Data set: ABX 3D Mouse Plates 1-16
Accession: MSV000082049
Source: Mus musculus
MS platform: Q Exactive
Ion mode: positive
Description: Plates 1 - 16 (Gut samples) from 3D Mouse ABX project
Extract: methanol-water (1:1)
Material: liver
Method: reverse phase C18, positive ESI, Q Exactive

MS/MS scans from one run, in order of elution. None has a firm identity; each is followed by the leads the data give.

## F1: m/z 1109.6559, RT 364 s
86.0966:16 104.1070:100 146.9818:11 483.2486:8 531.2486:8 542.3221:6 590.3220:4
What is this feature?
Fragments: 146.9818 C2H5NaO4P+, 104.1070 C5H14NO+, 86.0966 C5H12N+. Best ion formula, uncertain: C56H100N2NaO14P2+.

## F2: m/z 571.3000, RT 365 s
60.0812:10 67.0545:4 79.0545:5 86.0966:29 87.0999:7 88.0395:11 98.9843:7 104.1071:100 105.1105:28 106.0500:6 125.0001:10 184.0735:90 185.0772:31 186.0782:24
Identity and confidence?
Peaks explained: 184.0735 C5H15NO4P+, 104.1071 C5H14NO+, 88.0395 C3H6NO2+, 86.0966 C5H12N+. Best ion formula, uncertain: C24H48N2O11P+.

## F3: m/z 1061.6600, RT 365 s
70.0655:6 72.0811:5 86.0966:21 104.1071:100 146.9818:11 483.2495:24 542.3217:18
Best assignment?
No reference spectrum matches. No formula scored well. Fragments with one fitting formula: 104.1071 C5H14NO+, 86.0966 C5H12N+, 70.0655 C4H8N+. Possible markers: 104.1071 (choline), 86.0966 (leucine or isoleucine immonium).

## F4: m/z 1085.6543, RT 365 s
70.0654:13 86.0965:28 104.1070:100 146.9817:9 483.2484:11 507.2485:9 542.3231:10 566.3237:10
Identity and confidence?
Fragment formulas: 104.1070 C5H14NO+, 86.0965 C5H12N+. Best ion formula, uncertain: C54H100N2NaO14P2+.

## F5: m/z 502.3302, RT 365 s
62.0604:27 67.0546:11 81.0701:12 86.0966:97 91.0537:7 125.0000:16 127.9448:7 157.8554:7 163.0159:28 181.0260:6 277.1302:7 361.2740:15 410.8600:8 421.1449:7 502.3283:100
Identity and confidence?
A weak lead: LPC O-18:4, C26H48NO6P, [M+H]+. A better scan would help confirm this.

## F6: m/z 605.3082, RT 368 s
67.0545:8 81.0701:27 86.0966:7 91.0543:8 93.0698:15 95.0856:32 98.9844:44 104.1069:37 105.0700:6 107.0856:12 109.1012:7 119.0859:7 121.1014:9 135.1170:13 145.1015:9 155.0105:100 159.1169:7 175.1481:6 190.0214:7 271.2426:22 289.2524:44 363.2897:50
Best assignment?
Best ion formula, uncertain: C29H50O11P+.

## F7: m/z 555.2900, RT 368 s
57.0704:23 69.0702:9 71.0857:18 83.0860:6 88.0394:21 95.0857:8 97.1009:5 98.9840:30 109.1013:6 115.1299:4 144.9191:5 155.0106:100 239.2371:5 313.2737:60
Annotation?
Fragments: 313.2737 C19H37O3+, 155.0106 C3H8O5P+, 98.9840 H4O4P+. Likely the lipid LPI 16:0 (C25H49O12P, [M+H-H2O]+).

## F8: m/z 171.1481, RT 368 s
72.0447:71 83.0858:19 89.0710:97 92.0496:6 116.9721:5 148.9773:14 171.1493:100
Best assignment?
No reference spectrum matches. No formula scored well. Fragments with one fitting formula: 89.0710 C3H9N2O+, 83.0858 C6H11+, 72.0447 C3H6NO+.
